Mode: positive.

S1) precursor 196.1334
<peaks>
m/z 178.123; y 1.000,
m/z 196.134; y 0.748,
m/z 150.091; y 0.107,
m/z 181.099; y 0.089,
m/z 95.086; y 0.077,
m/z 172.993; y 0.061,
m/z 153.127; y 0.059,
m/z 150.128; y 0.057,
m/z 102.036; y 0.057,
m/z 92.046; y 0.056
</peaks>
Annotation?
The ion is C11H18NO2+. A better scan would help confirm this. RT = 5.3 min.
Assigned peaks: 196.134 C11H18NO2+ (precursor) | 178.123 C11H16NO+ (H2O lost) | 150.128 C10H16N+ (CH2O2 lost) | 95.086 C7H11+

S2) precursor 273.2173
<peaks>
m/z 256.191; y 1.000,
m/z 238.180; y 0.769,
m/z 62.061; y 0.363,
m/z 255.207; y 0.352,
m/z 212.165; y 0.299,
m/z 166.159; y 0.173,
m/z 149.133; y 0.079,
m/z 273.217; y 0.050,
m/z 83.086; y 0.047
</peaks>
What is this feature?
C14H29N2O3+; most likely C14H28N2O3 as [M+H]+. No structure assigned. RT = 4.6 min.
Assigned peaks: 273.217 C14H29N2O3+ (precursor) | 255.207 C14H27N2O2+ (H2O lost) | 238.180 C14H24NO2+ (H2O + NH3 lost) | 212.165 C12H22NO2+ (C2H7NO lost) | 166.159 C11H20N+ | 149.133 C11H17+ | 83.086 C6H11+ | 62.061 C2H8NO+
Chance of each structure for C14H28N2O3 [M+H]+: N'-(2-hydroxyethyl)dodecanediamide, NC(=O)CCCCCCCCCCC(=O)NCCO 29% | other 71%

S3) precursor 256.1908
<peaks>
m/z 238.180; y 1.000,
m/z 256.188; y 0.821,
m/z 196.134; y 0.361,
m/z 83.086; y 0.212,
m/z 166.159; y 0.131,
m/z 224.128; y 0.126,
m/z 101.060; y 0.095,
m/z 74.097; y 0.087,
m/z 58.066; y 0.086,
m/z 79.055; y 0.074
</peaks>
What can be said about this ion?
Losses from the precursor: H2O to 238.180. Small ions: 101.060 C5H9O2+, 83.086 C6H11+, 79.055 C6H7+, 74.097 C4H12N+, 58.066 C3H8N+. RT = 4.7 min

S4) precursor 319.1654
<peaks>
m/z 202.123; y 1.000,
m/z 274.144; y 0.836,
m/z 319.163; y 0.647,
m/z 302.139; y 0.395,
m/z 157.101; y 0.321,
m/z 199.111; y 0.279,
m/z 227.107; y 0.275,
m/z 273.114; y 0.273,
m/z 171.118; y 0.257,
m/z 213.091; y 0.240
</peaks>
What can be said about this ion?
Losses from the precursor: NH3 to 302.139, CH3NO to 274.144. Small ions: 171.118 C13H15+, 157.101 C12H13+. RT = 4.2 min

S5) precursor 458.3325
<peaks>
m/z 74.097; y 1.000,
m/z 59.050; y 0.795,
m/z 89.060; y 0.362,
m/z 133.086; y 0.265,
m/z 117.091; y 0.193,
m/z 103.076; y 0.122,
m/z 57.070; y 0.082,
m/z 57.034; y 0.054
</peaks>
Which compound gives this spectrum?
Ion formula probably C21H48NO9+. RT = 5.2 min.
Assigned peaks: 133.086 C6H13O3+ | 117.091 C6H13O2+ | 103.076 C5H11O2+ | 89.060 C4H9O2+ | 59.050 C3H7O+ | 57.070 C4H9+ | 57.034 C3H5O+

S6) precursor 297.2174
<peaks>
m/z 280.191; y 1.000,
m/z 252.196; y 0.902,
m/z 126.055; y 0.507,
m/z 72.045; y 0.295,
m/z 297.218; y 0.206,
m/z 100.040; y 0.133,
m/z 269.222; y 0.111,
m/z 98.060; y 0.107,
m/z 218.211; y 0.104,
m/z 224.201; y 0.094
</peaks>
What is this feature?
Ion formula probably C16H29N2O3+. RT = 5.3 min.
Assigned peaks: 297.218 C16H29N2O3+ (precursor) | 280.191 C16H26NO3+ (NH3 lost) | 252.196 C15H26NO2+ (CH3NO lost) | 224.201 C14H26NO+ (C2H3NO2 lost) | 126.055 C6H8NO2+ | 100.040 C4H6NO2+ | 98.060 C5H8NO+ | 72.045 C3H6NO+

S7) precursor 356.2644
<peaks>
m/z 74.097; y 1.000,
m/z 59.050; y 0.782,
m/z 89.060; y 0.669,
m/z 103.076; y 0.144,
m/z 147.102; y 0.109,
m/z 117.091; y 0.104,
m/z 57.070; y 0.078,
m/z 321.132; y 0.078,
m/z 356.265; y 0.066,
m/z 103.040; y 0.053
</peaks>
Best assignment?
Ion formula probably C16H38NO7+. RT = 4.3 min.
Assigned peaks: 356.265 C16H38NO7+ (precursor) | 147.102 C7H15O3+ | 117.091 C6H13O2+ | 103.076 C5H11O2+ | 103.040 C4H7O3+ | 89.060 C4H9O2+ | 59.050 C3H7O+ | 57.070 C4H9+

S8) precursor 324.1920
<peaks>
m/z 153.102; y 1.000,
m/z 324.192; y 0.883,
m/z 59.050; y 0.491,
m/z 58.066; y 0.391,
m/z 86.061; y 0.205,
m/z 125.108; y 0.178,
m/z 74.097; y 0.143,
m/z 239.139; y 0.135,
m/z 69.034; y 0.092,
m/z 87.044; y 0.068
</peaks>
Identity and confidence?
Ion formula probably C16H26N3O4+. Another ion of the same compound would help confirm this. RT = 5.3 min.
Assigned peaks: 324.192 C16H26N3O4+ (precursor) | 239.139 C12H19N2O3+ (C4H7NO lost) | 153.102 C8H13N2O+ | 125.108 C7H13N2+ | 87.044 C4H7O2+ | 86.061 C4H8NO+ | 74.097 C4H12N+ | 69.034 C4H5O+ | 59.050 C3H7O+ | 58.066 C3H8N+

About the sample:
Source given for the study: environmental samples
MS platform: Q Exactive HF
Preparation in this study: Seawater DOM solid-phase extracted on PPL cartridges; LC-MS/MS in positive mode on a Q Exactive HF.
Material: seawater dissolved organic matter
Setting: ocean cast 12
Extract: PPL solid-phase extraction
Method: LC-MS/MS positive mode, Q Exactive HF
Title: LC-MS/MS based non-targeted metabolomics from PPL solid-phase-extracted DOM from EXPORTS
Tags: DOM, LC-MS/MS
MassIVE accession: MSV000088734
